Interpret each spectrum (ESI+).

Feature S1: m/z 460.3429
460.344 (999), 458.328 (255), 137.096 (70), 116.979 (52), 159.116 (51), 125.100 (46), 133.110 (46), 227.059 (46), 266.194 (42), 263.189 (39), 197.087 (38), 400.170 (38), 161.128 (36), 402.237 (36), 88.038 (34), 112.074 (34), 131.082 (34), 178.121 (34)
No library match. Formula: undetermined. By mass alone: 159.116 C12H15+, 88.038 C3H6NO2+. tR 261 s.

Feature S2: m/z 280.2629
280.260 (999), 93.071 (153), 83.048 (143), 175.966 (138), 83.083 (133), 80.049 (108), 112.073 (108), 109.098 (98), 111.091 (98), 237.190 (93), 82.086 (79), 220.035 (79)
Best ion formula, uncertain: C18H34NO+. tR 244 s.

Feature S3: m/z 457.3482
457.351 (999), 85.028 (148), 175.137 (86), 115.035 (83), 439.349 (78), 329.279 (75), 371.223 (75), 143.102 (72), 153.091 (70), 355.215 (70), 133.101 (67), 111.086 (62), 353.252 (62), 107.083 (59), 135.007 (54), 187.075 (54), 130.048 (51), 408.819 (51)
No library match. Formula: undetermined. By mass alone: 133.101 C10H13+, 85.028 C4H5O2+. tR 372 s.

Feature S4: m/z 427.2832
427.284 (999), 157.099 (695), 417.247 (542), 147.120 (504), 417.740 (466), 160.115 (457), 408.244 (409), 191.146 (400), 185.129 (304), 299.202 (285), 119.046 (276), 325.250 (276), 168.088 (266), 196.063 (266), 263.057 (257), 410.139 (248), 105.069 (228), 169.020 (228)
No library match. Formula: undetermined. By mass alone: 105.069 C8H9+. tR 237 s.

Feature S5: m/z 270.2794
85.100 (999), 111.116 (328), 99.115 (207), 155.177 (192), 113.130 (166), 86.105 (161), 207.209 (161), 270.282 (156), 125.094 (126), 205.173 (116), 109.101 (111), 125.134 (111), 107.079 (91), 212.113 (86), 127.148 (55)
Best ion formula, uncertain: C17H36NO+. A better scan would help confirm this. Some main peaks are unassigned, so the spectrum may be mixed. tR 416 s.

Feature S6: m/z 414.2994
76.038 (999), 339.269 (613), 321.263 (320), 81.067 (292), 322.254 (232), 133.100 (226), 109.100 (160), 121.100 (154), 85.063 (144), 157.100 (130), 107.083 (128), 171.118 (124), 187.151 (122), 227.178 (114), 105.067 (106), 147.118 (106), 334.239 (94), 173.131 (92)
Ion formula C26H40NO3+; adduct and structure open. A better scan would help confirm this. tR 362 s.

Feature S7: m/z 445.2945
427.285 (999, C27H39O4+), 428.291 (239), 409.273 (201, C27H37O3+), 429.293 (49), 410.277 (45), 391.266 (44), 283.166 (41), 381.277 (37), 109.100 (35), 173.098 (23), 284.170 (23), 239.146 (21), 131.086 (20), 172.089 (19), 197.133 (18), 267.178 (17), 225.129 (17), 399.293 (17)
Best ion formula, uncertain: C27H41O5+. This spectrum alone may not be enough to confirm it. Estimated probability 0.62. tR 236 s.

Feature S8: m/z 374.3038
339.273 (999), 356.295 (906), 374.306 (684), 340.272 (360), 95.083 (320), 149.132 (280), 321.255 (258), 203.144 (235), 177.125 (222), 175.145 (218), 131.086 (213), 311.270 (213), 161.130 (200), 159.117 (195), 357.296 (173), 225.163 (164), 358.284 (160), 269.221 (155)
Ion formula C24H40NO2+; adduct and structure open. Some main peaks are unassigned, so the spectrum may be mixed. tR 281 s.

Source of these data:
Species: Homo sapiens
Instrument: maXis
Study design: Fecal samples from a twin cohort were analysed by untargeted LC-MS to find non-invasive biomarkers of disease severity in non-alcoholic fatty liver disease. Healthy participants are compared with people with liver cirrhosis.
Run details: method: reverse phase C18, ESI positive, maXis II; extract: methanol-water (1:1); clinical group: healthy; material: feces
Dataset: twin study
Tags: fecal, NAFLD, twins
